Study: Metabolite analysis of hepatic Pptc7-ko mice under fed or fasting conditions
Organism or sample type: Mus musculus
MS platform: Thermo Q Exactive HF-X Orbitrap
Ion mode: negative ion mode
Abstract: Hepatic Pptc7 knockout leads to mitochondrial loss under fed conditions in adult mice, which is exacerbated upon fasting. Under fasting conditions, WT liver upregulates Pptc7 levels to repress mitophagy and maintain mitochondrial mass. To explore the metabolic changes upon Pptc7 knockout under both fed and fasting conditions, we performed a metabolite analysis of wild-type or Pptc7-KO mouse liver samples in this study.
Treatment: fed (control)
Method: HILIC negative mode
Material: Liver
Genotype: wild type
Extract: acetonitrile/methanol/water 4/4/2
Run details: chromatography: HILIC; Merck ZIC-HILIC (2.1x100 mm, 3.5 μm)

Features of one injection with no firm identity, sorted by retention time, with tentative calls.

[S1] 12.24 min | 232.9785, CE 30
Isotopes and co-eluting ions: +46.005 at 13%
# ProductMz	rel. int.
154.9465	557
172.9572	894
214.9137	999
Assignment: Reads as inorganic or metal-containing ion. (p = 0.80)

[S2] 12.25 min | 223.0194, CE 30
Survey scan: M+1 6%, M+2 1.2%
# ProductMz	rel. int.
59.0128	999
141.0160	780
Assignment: Probably not a sample metabolite as such: salt cluster ion, C6H9O6Na2-. (p = 0.97)

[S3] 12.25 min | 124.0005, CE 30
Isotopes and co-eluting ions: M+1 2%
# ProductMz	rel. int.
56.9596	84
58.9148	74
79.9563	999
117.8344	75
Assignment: Reads as inorganic or metal-containing ion. (p = 0.65)

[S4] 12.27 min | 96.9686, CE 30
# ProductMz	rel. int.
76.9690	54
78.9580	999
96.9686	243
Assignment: Reads as inorganic or metal-containing ion. (p = 0.80)

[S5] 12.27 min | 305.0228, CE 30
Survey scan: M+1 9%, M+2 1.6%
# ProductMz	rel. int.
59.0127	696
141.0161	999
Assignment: Probably not a sample metabolite as such: salt cluster ion, C8H12O8Na3-. (p = 0.97)

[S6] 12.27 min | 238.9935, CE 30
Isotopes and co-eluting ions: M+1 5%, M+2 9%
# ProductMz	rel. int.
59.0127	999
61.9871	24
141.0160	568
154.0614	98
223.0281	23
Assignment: Probably not a sample metabolite as such: salt cluster ion, C4H9O8PNa-. (p = 0.97)

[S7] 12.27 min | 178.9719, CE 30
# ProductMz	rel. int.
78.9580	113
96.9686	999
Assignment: Reads as inorganic or metal-containing ion. (p = 0.80)

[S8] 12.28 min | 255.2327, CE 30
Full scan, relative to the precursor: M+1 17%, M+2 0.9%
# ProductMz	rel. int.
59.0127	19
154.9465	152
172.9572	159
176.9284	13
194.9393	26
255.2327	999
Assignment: Ion formula probably C16H31O2-.

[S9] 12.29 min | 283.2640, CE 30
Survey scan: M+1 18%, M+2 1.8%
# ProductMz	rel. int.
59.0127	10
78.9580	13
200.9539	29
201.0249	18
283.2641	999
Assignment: C18H35O2-; most likely C18H36O2 as [M-H]-. No structure assigned.

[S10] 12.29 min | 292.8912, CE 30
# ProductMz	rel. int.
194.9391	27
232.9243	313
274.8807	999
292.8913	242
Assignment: Reads as inorganic or metal-containing ion. This scan alone may not settle the call. (p = 0.78)

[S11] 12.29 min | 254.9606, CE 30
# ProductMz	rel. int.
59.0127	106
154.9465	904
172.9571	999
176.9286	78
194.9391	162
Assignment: Reads as inorganic or metal-containing ion. (p = 0.80) The spectrum may be mixed.

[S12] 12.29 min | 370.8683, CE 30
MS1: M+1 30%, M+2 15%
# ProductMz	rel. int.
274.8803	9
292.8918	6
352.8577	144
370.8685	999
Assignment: Reads as inorganic or metal-containing ion. This scan alone may not settle the call. (p = 0.78)

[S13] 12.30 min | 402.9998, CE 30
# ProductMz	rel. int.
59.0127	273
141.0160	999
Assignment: Probably not a sample metabolite as such: salt cluster ion, C10H15O10Na3K-. (p = 0.97)

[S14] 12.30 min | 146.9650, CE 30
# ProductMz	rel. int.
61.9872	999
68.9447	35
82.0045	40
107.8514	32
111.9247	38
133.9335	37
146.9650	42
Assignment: Reads as inorganic or metal-containing ion. (p = 0.65)

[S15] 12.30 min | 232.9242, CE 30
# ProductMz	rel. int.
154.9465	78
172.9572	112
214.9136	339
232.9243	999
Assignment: Reads as inorganic or metal-containing ion. (p = 0.80)
